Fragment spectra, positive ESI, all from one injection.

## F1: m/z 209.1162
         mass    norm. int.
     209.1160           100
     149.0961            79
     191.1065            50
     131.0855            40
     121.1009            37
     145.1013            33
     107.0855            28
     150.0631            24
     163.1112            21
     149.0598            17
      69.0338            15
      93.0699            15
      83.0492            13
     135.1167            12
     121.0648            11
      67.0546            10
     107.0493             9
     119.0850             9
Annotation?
Tentatively 12-hydroxyjasmonic acid, O=C(O)CC1CCC(=O)C1CC=CCCO or a related isomer (C12H18O4, [M+H-H2O]+). It comes off at 1.6 min.
Peaks:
  67.0546 C5H7+ loss of C7H10O3
  69.0338 C4H5O+ loss of C8H12O2
  83.0492 C5H7O+ loss of C7H10O2
  93.0699 C7H9+ loss of C5H8O3
  107.0493 C7H7O+ loss of C5H10O2
  107.0855 C8H11+ loss of C4H6O3
  119.0850 C9H11+ loss of C3H6O3
  121.0648 C8H9O+ loss of C4H8O2
  121.1009 C9H13+ loss of C3H4O3
  131.0855 C10H11+ loss of C2H6O3
  135.1167 C10H15+ loss of C2H2O3
  145.1013 C11H13+ loss of CH2O2 + H2O
  149.0598 C9H9O2+ loss of C3H8O
  149.0961 C10H13O+ loss of C2H4O2
  163.1112 C11H15O+ loss of CH2O2
  191.1065 C12H15O2+ loss of H2O
  209.1160 precursor
Ranked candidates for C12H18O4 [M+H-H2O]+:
  0.17 12-hydroxyjasmonic acid, O=C(O)CC1CCC(=O)C1CC=CCCO
  0.06 4'-hydroxyjasmonic acid, CC(O)C=CCC1C(=O)CCC1CC(=O)O
  0.77 something else

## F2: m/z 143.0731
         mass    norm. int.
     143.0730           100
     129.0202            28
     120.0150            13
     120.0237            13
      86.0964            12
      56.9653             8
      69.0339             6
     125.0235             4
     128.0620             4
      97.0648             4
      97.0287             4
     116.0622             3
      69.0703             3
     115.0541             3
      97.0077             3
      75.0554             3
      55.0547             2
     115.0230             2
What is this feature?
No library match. No confident formula. Losses from the precursor: HCN to 116.0622. Low-mass fragments fit 115.0541 C9H7+. It comes off at 1.7 min.

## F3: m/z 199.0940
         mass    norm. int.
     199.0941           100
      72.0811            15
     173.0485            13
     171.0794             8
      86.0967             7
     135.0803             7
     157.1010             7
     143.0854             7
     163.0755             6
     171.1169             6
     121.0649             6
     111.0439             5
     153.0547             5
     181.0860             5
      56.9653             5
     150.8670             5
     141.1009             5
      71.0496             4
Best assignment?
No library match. No confident formula. Low-mass fragments fit 153.0547 C8H9O3+, 71.0496 C4H7O+. It comes off at 1.7 min.

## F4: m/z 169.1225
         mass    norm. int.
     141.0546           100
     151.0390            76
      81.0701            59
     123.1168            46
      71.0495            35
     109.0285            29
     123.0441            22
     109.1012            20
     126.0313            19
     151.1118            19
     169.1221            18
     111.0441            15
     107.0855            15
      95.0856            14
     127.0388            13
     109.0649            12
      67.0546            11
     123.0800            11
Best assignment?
Ion C10H17O2+, likely [M+H]+ of C10H16O2; structure open. It comes off at 1.8 min.
Peaks:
  67.0546 C5H7+ loss of C5H10O2
  71.0495 C4H7O+ loss of C6H10O
  81.0701 C6H9+ loss of C4H8O2
  95.0856 C7H11+ loss of C3H6O2
  107.0855 C8H11+ loss of C2H6O2
  109.0649 C7H9O+ loss of C3H8O
  109.1012 C8H13+ loss of C2H4O2
  111.0441 C6H7O2+ loss of C4H10
  123.0800 C8H11O+ loss of C2H6O
  123.1168 C9H15+ loss of CH2O2
  151.1118 C10H15O+ loss of H2O
  169.1221 precursor

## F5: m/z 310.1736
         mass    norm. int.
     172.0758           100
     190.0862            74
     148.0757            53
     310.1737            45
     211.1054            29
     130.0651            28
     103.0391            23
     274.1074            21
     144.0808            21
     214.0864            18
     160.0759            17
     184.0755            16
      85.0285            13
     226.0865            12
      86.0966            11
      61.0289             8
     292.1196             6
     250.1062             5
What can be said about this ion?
Ion C13H25N3NaO4+, likely [M+Na]+ of C13H25N3O4; structure open. Another ion of the same compound would help confirm this. It comes off at 1.8 min.
Peaks:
  61.0289 C2H5O2+
  85.0285 C4H5O2+
  86.0966 C5H12N+
  103.0391 C4H7O3+
  130.0651 C9H8N+ loss of C4H17N2NaO4
  144.0808 C10H10N+ loss of C3H15N2NaO4
  148.0757 C9H10NO+ loss of C4H15N2NaO3
  160.0759 C10H10NO+ loss of C3H15N2NaO3
  172.0758 C11H10NO+ loss of C2H15N2NaO3
  190.0862 C11H12NO2+ loss of C2H13N2NaO2
  211.1054 C8H16N2NaO3+ loss of C5H9NO
  310.1737 precursor

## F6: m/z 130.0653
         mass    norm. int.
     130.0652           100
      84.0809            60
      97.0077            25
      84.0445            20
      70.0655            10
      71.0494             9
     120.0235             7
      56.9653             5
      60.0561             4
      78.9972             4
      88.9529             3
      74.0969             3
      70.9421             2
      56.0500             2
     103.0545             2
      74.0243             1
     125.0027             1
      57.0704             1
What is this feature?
Ion formula probably C9H8N+. Possibly formed in the source. It comes off at 1.8 min.

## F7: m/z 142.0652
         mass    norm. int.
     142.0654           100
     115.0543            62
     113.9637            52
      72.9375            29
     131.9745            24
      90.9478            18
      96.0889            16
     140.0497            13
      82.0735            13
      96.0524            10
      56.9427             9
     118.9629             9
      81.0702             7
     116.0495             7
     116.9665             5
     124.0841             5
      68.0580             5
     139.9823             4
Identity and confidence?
Ion formula C10H8N+; adduct and structure open. Another ion of the same compound would help confirm this. It comes off at 1.8 min.

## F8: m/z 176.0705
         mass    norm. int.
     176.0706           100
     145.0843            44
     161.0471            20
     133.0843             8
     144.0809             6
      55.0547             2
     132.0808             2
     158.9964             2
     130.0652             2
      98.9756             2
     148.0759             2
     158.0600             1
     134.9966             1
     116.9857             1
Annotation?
Ion C10H10NO2+, likely [M+H]+ of C10H9NO2; structure open. It comes off at 1.9 min.

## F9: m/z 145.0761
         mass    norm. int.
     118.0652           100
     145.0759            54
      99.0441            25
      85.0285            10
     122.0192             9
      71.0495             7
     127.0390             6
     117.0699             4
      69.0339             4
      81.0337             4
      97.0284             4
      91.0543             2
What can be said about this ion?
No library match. Tentative formulas, best first: C9H9N2+ 0.45. Losses from the precursor: HCN to 118.0652. Low-mass fragments fit 118.0652 C8H8N+. It comes off at 1.9 min.

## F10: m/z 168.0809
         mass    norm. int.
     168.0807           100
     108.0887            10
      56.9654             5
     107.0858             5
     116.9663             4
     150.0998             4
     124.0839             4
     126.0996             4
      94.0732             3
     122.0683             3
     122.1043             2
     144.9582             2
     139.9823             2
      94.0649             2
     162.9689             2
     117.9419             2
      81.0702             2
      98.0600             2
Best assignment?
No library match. No confident formula. It comes off at 1.9 min.

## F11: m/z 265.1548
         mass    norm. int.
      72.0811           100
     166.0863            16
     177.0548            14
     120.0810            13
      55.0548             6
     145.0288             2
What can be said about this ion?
Likely Valylphenylalanine, CC(C)C(N)C(=O)NC(Cc1ccccc1)C(=O)O or a close isomer (C14H20N2O3, [M+H]+). Likely class: Carboxylic acids and derivatives. It comes off at 1.9 min.
Peaks:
  55.0548 C4H7+
  72.0811 C4H10N+ loss of C10H11NO3
  120.0810 C8H10N+ loss of C6H11NO3
  166.0863 C9H12NO2+ loss of C5H9NO
  177.0548 C10H9O3+ loss of C4H12N2
Ranked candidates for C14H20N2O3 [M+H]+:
  0.76 Valylphenylalanine, CC(C)C(N)C(=O)NC(Cc1ccccc1)C(=O)O
  0.24 something else

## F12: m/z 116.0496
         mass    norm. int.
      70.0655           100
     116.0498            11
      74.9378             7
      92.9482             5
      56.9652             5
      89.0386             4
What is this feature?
Ion formula C8H6N+; adduct and structure open. Another ion of the same compound would help confirm this. Much of the strong signal is not assigned to this ion. It comes off at 2.0 min.

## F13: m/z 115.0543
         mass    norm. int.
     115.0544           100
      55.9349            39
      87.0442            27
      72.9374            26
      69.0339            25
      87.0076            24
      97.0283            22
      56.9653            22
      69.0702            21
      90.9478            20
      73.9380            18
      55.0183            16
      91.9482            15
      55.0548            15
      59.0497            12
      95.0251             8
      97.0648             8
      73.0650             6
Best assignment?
Reads as inorganic or metal-containing ion. A better scan would help confirm this. It comes off at 2.0 min.

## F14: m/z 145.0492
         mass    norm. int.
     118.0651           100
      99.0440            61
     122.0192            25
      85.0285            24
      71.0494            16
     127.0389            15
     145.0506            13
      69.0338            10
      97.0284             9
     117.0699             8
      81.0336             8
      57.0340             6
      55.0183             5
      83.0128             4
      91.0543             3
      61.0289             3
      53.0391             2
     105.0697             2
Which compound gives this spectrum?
Ion formula C6H9O4+; adduct and structure open. It comes off at 2.0 min.
Peaks:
  55.0183 C3H3O+ loss of C3H6O3
  57.0340 C3H5O+ loss of C3H4O3
  69.0338 C4H5O+ loss of C2H4O3
  71.0494 C4H7O+ loss of C2H2O3
  81.0336 C5H5O+ loss of CH2O2 + H2O
  83.0128 C4H3O2+ loss of C2H6O2
  85.0285 C4H5O2+ loss of C2H4O2
  97.0284 C5H5O2+ loss of CH4O2
  99.0440 C5H7O2+ loss of CH2O2
  127.0389 C6H7O3+ loss of H2O
  145.0506 precursor

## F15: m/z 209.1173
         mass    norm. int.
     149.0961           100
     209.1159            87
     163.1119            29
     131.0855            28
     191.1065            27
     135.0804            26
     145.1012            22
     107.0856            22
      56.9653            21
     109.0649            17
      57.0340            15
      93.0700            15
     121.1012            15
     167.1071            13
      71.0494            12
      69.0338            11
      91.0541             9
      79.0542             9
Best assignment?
Tentatively 12-hydroxyjasmonic acid, O=C(O)CC1CCC(=O)C1CC=CCCO or a related isomer (C12H18O4, [M+H-H2O]+). It comes off at 2.1 min.
Peaks:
  57.0340 C3H5O+ loss of C9H12O2
  69.0338 C4H5O+ loss of C8H12O2
  71.0494 C4H7O+ loss of C8H10O2
  79.0542 C6H7+ loss of C6H10O3
  91.0541 C7H7+ loss of C5H10O3
  93.0700 C7H9+ loss of C5H8O3
  107.0856 C8H11+ loss of C4H6O3
  109.0649 C7H9O+ loss of C5H8O2
  121.1012 C9H13+ loss of C3H4O3
  131.0855 C10H11+ loss of C2H6O3
  135.0804 C9H11O+ loss of C3H6O2
  145.1012 C11H13+ loss of CH2O2 + H2O
  149.0961 C10H13O+ loss of C2H4O2
  163.1119 C11H15O+ loss of CH2O2
  167.1071 C10H15O2+ loss of C2H2O
  191.1065 C12H15O2+ loss of H2O
  209.1159 precursor
Ranked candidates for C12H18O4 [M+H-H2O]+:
  0.17 12-hydroxyjasmonic acid, O=C(O)CC1CCC(=O)C1CC=CCCO
  0.06 4'-hydroxyjasmonic acid, CC(O)C=CCC1C(=O)CCC1CC(=O)O
  0.77 something else

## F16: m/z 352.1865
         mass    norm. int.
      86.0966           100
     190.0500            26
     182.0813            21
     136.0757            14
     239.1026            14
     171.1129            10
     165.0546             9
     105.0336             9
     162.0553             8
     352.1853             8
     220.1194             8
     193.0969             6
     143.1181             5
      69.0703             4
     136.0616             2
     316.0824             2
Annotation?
Tentatively Ile-Gly-Tyr, CCC(C)C(N)C(=O)NCC(=O)NC(Cc1ccc(O)cc1)C(=O)O or a related isomer (C17H25N3O5, [M+H]+). Likely class: Polypeptides. It comes off at 2.1 min.
Peaks:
  86.0966 C5H12N+
  105.0336 C7H5O+
  136.0757 C8H10NO+
  143.1181 C7H15N2O+
  162.0553 C9H8NO2+ loss of C8H18N2O3
  165.0546 C9H9O3+ loss of C8H17N3O2
  171.1129 C8H15N2O2+ loss of C9H11NO3
  182.0813 C9H12NO3+ loss of C8H14N2O2
  190.0500 C10H8NO3+ loss of C7H18N2O2
  193.0969 C10H13N2O2+ loss of C7H13NO3
  239.1026 C11H15N2O4+ loss of C6H11NO
  352.1853 precursor
Ranked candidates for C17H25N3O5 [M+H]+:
  0.41 Ile-Gly-Tyr, CCC(C)C(N)C(=O)NCC(=O)NC(Cc1ccc(O)cc1)C(=O)O
  0.04 Gly-Leu-Tyr, CC(C)CC(NC(=O)CN)C(=O)NC(Cc1ccc(O)cc1)C(=O)O
  0.55 something else

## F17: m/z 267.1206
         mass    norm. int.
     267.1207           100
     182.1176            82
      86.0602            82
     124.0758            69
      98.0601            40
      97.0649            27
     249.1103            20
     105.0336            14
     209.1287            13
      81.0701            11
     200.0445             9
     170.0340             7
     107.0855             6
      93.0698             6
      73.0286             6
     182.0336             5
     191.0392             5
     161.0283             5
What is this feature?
Ion formula probably C12H20NaO5+. Another ion of the same compound would help confirm this. Much of the strong signal is not assigned to this ion. It comes off at 2.1 min.

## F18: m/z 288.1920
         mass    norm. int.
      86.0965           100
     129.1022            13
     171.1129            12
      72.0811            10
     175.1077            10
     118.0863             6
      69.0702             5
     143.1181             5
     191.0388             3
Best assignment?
Tentatively Ile-Gly-Val, CCC(C)C(N)C(=O)NCC(=O)NC(C(=O)O)C(C)C or a related isomer (C13H25N3O4, [M+H]+). It comes off at 2.1 min.
Peaks:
  69.0702 C5H9+
  72.0811 C4H10N+
  86.0965 C5H12N+
  118.0863 C5H12NO2+ loss of C8H14N2O2
  129.1022 C6H13N2O+ loss of C7H13NO3
  143.1181 C7H15N2O+ loss of C6H11NO3
  171.1129 C8H15N2O2+ loss of C5H11NO2
  175.1077 C7H15N2O3+ loss of C6H11NO
Ranked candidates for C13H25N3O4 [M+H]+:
  0.57 Ile-Gly-Val, CCC(C)C(N)C(=O)NCC(=O)NC(C(=O)O)C(C)C
  0.06 Leu-Gly-Val, CC(C)CC(N)C(=O)NCC(=O)NC(C(=O)O)C(C)C
  0.37 something else

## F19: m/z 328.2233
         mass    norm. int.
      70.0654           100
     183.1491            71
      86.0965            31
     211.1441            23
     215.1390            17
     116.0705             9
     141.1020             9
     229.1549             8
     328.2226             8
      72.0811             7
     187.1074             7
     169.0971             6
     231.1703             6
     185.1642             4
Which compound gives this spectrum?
Tentatively CCC(C)C(NC(=O)C1CCCN1C(=O)C(N)C(C)C)C(=O)O or a related isomer (C16H29N3O4, [M+H]+). It comes off at 2.2 min.
Peaks:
  70.0654 C4H8N+
  72.0811 C4H10N+
  86.0965 C5H12N+
  116.0705 C5H10NO2+
  141.1020 C7H13N2O+ loss of C9H17NO3
  169.0971 C8H13N2O2+ loss of C8H17NO2
  183.1491 C10H19N2O+ loss of C6H11NO3
  187.1074 C8H15N2O3+ loss of C8H15NO
  211.1441 C11H19N2O2+ loss of C5H11NO2
  215.1390 C10H19N2O3+ loss of C6H11NO
  229.1549 C11H21N2O3+ loss of C5H9NO
  231.1703 C11H23N2O3+ loss of C5H7NO
  328.2226 precursor
Ranked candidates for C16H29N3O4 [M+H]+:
  0.28 Ile-Pro-Val, CCC(C)C(N)C(=O)N1CCCC1C(=O)NC(C(=O)O)C(C)C
  0.10 Leu-Pro-Val, CC(C)CC(N)C(=O)N1CCCC1C(=O)NC(C(=O)O)C(C)C
  0.03 CCC(C)C(NC(=O)C1CCCN1C(=O)C(N)C(C)C)C(=O)O
  0.59 something else

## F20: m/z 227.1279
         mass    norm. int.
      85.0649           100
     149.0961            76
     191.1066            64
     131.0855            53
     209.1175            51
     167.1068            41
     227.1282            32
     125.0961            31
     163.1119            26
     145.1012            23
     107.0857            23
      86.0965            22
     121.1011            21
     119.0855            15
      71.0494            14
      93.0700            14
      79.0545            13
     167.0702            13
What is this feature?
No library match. No confident formula. Losses from the precursor: H2O to 209.1175, 2 H2O to 191.1066, C2H4O2 to 167.1068, CH2O2 + H2O to 163.1119. Low-mass fragments fit 167.1068 C10H15O2+, 163.1119 C11H15O+, 149.0961 C10H13O+, 125.0961 C8H13O+, 121.1011 C9H13+, 119.0855 C9H11+, 107.0857 C8H11+, 93.0700 C7H9+, 86.0965 C5H12N+, 85.0649 C5H9O+, 79.0545 C6H7+, 71.0494 C4H7O+. Often a marker: 86.0965 (leucine or isoleucine immonium); isomers are possible. It comes off at 2.3 min.

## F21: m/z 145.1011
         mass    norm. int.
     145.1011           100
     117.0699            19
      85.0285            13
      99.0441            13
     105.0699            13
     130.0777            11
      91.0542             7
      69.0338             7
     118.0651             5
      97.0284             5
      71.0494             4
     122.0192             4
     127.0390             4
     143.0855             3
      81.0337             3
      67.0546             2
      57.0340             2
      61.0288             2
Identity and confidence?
Ion formula probably C11H13+. A better scan would help confirm this. It comes off at 2.4 min.

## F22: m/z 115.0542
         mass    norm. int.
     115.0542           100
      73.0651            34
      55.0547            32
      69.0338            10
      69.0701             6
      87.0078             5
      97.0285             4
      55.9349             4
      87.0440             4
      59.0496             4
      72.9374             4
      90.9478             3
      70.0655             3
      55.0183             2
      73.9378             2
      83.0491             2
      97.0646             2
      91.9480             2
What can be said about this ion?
Ion formula probably C9H7+. Possibly formed in the source. It comes off at 2.4 min.

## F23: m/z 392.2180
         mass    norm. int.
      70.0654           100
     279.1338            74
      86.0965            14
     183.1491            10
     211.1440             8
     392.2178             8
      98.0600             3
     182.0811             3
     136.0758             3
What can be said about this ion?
Tentatively Ile-Pro-Tyr, CCC(C)C(N)C(=O)N1CCCC1C(=O)NC(Cc1ccc(O)cc1)C(=O)O or a related isomer (C20H29N3O5, [M+H]+). Likely class: Carboxylic acids and derivatives. It comes off at 2.4 min.
Peaks:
  70.0654 C4H8N+
  86.0965 C5H12N+
  183.1491 C10H19N2O+
  211.1440 C11H19N2O2+ loss of C9H11NO3
  279.1338 C14H19N2O4+ loss of C6H11NO
  392.2178 precursor
Ranked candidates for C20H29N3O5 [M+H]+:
  0.29 Ile-Pro-Tyr, CCC(C)C(N)C(=O)N1CCCC1C(=O)NC(Cc1ccc(O)cc1)C(=O)O
  0.15 Leu-Pro-Tyr, CC(C)CC(N)C(=O)N1CCCC1C(=O)NC(Cc1ccc(O)cc1)C(=O)O
  0.56 something else

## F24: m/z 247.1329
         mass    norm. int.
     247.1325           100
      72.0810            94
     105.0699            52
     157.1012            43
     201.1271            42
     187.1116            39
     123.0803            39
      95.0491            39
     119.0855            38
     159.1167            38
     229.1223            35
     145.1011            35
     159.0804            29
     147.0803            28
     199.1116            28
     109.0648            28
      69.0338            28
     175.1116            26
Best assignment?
Ion formula C15H19O3+; adduct and structure open. It comes off at 2.4 min.
Peaks:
  69.0338 C4H5O+ loss of C11H14O2
  95.0491 C6H7O+ loss of C9H12O2
  105.0699 C8H9+ loss of C7H10O3
  109.0648 C7H9O+ loss of C8H10O2
  119.0855 C9H11+ loss of C6H8O3
  123.0803 C8H11O+ loss of C7H8O2
  145.1011 C11H13+ loss of C4H6O3
  147.0803 C10H11O+ loss of C5H8O2
  157.1012 C12H13+ loss of C3H6O3
  159.0804 C11H11O+ loss of C4H8O2
  159.1167 C12H15+ loss of C3H4O3
  175.1116 C12H15O+ loss of C3H4O2
  187.1116 C13H15O+ loss of C2H4O2
  199.1116 C14H15O+ loss of CH4O2
  201.1271 C14H17O+ loss of CH2O2
  229.1223 C15H17O2+ loss of H2O
  247.1325 precursor

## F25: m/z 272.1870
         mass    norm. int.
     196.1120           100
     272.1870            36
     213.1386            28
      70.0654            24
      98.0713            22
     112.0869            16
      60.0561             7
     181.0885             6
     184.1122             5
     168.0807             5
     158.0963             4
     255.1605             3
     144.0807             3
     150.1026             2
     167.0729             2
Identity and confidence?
Tentatively N=C(N)NCCCC1NCCc2c1[nH]c1ccccc21 (C15H21N5, [M+H]+). It comes off at 2.4 min.
Peaks:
  70.0654 C4H8N+
  98.0713 C4H8N3+ loss of C11H14N2
  112.0869 C5H10N3+ loss of C10H12N2
  168.0807 C12H10N+ loss of C3H12N4
  184.1122 C13H14N+ loss of C2H8N4
  213.1386 C14H17N2+ loss of CH5N3
  272.1870 precursor
Ranked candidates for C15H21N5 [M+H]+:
  0.50 N=C(N)NCCCC1NCCc2c1[nH]c1ccccc21
  0.50 something else

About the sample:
Source given for the study: environmental samples
MS platform: Q Exactive
Preparation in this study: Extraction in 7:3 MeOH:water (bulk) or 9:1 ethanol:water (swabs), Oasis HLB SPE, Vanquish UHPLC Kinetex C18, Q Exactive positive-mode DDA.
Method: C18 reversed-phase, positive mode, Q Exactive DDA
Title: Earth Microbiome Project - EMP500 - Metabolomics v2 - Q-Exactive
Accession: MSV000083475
